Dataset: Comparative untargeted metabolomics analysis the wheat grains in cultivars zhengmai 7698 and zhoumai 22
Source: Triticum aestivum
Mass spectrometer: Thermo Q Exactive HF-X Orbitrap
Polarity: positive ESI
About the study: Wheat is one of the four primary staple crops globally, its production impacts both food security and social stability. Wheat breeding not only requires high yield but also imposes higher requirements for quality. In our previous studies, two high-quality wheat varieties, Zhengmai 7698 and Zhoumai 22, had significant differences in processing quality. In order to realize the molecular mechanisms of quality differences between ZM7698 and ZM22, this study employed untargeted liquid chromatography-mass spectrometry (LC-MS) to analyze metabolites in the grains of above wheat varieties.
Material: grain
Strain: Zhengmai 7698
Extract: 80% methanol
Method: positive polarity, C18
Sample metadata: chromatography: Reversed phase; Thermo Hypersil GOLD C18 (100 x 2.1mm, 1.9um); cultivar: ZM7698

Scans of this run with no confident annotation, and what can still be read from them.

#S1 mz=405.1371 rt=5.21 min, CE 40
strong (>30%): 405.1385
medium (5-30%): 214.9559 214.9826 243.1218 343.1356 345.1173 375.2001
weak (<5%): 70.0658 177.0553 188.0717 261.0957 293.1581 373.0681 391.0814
Small ions: 70.0658 C4H8N+. The spectrum may be mixed.

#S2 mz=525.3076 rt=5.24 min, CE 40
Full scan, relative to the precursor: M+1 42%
strong (>30%): 112.1123 [C7H14N+] 147.0440 [C9H7O2+] 177.0547 [C10H9O3+] 525.3072 [precursor]
medium (5-30%): 84.0814 [C5H10N+] 119.0494 [C8H7O+] 129.1387 [C7H17N2+] 145.0283 [C9H5O2+] 155.1179 [C8H15N2O+] 204.1022 [C12H14NO2+] 233.1280 [C13H17N2O2+] 234.1124 [C13H16NO3+] 305.1861 [C17H25N2O3+]
weak (<5%): 58.0658 72.0814 91.0547 [C7H7+] 98.0970 [C6H12N+] 100.0759 117.0336 [C8H5O+] 137.0597 215.9446 275.1763 [C16H23N2O2+] 349.2582 360.2289 375.2390 [C20H31N4O3+] 379.2696 [C20H35N4O3+]
[M+H]+ of C29H40N4O5; a weak lead is COc1cc(C=CC(=O)N(CCCNCCCCNCCCN)C(=O)C=Cc2ccc(O)cc2)ccc1O or something close to it.
Chance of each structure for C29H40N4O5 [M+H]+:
  35% COc1cc(C=CC(=O)N(CCCNCCCCNCCCN)C(=O)C=Cc2ccc(O)cc2)ccc1O
  65% other

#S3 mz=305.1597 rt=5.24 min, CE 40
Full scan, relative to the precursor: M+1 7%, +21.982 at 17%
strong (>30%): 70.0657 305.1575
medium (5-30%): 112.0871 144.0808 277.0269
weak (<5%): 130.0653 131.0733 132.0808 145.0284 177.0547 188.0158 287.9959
Small ions: 144.0808 C10H10N+, 132.0808 C9H10N+, 130.0653 C9H8N+, 112.0871 C5H10N3+, 70.0657 C4H8N+. Possible markers: 70.0657 (proline immonium). Ranked ion formulas (unconfirmed): C15H21N4O3+, score 0.10.

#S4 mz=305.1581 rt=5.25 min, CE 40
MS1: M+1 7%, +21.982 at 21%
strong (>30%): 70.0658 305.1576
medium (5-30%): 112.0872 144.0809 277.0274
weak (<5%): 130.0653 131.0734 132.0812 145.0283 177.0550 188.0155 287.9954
Small ions: 132.0812 C9H10N+, 112.0872 C5H10N3+, 70.0658 C4H8N+. Possible markers: 70.0658 (proline immonium). Ranked ion formulas (unconfirmed): C10H21N6O5+, score 0.11.

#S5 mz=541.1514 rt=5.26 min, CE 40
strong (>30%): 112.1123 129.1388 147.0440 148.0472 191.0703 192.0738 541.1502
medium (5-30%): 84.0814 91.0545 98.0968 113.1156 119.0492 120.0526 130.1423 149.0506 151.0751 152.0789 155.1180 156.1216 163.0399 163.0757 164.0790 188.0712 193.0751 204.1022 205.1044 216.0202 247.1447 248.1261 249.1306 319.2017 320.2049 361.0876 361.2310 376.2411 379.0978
Small ions: 129.1388 C7H17N2+, 112.1123 C7H14N+, 98.0968 C6H12N+, 91.0545 C7H7+, 84.0814 C5H10N+. Possible markers: 84.0814 (lysine or pipecolate immonium). The spectrum may be mixed.

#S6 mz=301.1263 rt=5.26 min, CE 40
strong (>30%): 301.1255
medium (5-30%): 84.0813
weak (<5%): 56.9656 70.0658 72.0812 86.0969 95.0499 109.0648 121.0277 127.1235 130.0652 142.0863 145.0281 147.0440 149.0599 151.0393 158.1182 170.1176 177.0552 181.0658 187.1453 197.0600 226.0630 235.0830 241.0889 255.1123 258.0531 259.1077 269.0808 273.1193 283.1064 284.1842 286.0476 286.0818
Small ions: 158.1182 C8H16NO2+, 130.0652 C9H8N+, 127.1235 C7H15N2+, 95.0499 C6H7O+, 86.0969 C5H12N+, 84.0813 C5H10N+, 72.0812 C4H10N+, 70.0658 C4H8N+. Possible markers: 130.0652 (indole methylene), 86.0969 (leucine or isoleucine immonium), 84.0813 (lysine or pipecolate immonium). The spectrum may be mixed.

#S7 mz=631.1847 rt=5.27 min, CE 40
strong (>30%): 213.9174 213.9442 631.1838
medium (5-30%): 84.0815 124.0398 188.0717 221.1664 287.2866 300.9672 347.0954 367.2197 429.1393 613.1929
Small ions: 124.0398 C6H6NO2+, 84.0815 C5H10N+. Possible markers: 84.0815 (lysine or pipecolate immonium).

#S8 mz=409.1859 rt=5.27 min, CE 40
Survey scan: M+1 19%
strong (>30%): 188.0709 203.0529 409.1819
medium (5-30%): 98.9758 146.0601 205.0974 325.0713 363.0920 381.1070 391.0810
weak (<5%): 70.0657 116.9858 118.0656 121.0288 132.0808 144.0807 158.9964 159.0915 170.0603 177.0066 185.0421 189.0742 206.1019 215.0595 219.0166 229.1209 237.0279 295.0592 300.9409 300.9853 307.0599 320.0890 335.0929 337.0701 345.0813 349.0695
Possibly a dimer of the ion at 205.0974. Small ions: 159.0915 C10H11N2+, 144.0807 C10H10N+, 118.0656 C8H8N+.
